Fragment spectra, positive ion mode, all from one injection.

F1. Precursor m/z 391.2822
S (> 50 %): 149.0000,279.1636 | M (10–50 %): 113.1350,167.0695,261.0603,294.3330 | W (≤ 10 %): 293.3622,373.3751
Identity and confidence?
Likely formula C24H38O4 ([M+H]+, ion C24H39O4+). Much of the strong signal is not assigned to this ion. tR 3705 s.

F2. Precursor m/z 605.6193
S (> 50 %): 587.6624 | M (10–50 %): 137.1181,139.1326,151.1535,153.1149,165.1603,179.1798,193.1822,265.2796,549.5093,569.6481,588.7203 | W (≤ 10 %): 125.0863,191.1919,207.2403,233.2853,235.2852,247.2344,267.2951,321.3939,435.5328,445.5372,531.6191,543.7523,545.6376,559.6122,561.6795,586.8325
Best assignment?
Best ion formula, uncertain: C41H81O2+. This scan alone may not settle the call. Much of the strong signal is not assigned to this ion. tR 3691 s.

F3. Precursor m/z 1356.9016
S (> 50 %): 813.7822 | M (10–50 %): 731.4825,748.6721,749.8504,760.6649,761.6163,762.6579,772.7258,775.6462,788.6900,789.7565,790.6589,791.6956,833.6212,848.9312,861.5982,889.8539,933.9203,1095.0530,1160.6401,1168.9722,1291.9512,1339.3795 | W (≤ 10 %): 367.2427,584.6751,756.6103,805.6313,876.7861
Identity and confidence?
Best ion formula, uncertain: C68H130N3O23+. Another ion of the same compound would help confirm this. Much of the strong signal is not assigned to this ion. tR 3694 s.

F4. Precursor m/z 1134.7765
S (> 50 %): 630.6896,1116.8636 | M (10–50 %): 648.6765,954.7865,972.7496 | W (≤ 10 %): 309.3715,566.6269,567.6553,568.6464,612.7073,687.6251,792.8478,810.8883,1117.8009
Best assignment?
Best ion formula, uncertain: C60H112NO18+. This scan alone may not settle the call. tR 3639 s.

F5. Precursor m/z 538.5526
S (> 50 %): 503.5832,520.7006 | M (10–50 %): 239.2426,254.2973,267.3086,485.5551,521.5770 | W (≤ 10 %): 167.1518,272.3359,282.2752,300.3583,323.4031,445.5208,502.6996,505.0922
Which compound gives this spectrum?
Composition C35H72NO2+; not identified further. This scan alone may not settle the call. Much of the strong signal is not assigned to this ion. tR 3717 s.

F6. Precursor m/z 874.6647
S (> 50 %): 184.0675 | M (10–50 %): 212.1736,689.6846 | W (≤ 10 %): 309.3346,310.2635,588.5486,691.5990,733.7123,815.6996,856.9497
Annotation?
Best ion formula, uncertain: C52H93NO7P+. Much of the strong signal is not assigned to this ion. tR 3617 s.

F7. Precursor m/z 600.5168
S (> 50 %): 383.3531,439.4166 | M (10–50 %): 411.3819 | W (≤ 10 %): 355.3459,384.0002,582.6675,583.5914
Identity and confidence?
Best ion formula, uncertain: C35H70NO6+. This scan alone may not settle the call. tR 3649 s.

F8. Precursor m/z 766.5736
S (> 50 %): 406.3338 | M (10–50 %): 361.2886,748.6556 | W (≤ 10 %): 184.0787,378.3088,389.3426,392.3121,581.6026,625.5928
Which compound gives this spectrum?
Best ion formula, uncertain: C44H81NO7P+. This scan alone may not settle the call. Confidence 0.84. tR 3643 s.
Peaks:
- 361.2886 = C27H37+

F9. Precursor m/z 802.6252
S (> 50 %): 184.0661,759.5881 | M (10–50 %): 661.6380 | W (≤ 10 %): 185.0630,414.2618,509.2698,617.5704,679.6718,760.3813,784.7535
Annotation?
Best ion formula, uncertain: C45H89NO8P+. tR 3673 s.

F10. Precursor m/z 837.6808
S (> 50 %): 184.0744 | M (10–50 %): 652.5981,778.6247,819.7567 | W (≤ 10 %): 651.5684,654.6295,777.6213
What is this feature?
Probably SM 44:4;O2, C49H93N2O6P, as [M+H]+. Confidence 0.82. tR 3592 s.
Peaks:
- 652.5981 = C44H78NO2+
- 184.0744 = C12H10NO+

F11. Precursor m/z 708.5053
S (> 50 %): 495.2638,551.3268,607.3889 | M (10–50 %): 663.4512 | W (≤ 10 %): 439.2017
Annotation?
Ranked ion formulas (unconfirmed): C46H66N3O3+ (score 0.15, explains 100%). tR 3596 s.

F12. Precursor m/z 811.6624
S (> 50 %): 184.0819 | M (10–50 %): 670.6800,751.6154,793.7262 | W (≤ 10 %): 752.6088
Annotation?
Best ion formula, uncertain: C47H92N2O6P+. This scan alone may not settle the call. tR 3596 s.

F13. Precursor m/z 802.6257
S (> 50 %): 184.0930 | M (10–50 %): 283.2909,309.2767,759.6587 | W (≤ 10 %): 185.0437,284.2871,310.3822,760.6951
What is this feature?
Best ion formula, uncertain: C45H89NO8P+. This scan alone may not settle the call. tR 3619 s.

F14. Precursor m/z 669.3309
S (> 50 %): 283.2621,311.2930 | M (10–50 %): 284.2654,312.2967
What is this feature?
Ranked ion formulas (unconfirmed): C30H53O16+ (score 0.43, explains 66%). tR 3653 s.

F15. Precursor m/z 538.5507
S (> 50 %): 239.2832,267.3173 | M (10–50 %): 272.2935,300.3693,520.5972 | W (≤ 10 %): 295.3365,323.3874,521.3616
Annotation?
Composition C35H72NO2+; not identified further. This scan alone may not settle the call. Much of the strong signal is not assigned to this ion. tR 3634 s.

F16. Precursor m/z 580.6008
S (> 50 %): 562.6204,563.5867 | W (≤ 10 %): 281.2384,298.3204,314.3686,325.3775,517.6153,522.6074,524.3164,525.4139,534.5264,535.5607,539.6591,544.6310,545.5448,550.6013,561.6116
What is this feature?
Best ion formula, uncertain: C38H78NO2+. This scan alone may not settle the call. tR 3651 s.

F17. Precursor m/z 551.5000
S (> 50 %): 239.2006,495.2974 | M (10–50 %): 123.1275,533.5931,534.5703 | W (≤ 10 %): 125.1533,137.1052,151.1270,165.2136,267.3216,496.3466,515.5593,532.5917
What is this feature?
Composition C35H67O4+; not identified further. This scan alone may not settle the call. tR 3721 s.

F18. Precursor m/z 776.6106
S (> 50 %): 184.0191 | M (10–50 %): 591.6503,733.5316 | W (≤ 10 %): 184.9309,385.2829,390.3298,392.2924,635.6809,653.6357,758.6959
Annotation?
Best ion formula, uncertain: C43H87NO8P+. This scan alone may not settle the call. Much of the strong signal is not assigned to this ion. tR 3625 s.

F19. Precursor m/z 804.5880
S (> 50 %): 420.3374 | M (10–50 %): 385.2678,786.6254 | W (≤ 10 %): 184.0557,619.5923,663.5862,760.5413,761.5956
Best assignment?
Composition C47H83NO7P+; not identified further. This scan alone may not settle the call. Confidence 0.98. tR 3683 s.

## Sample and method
Organism or sample type: Homo sapiens
Instrument: LTQ Orbitrap Velos
This injection: method: lipidomics, positive mode, HSS T3 column, LTQ Orbitrap Velos; extract: MPLEx chloroform phase (lipids); treatment: mock infection; material: primary human microvascular endothelial cells; time: 48 h
Data set: Primary human microvascular endothelial cells lipidome response to an icMERS (GNPS)
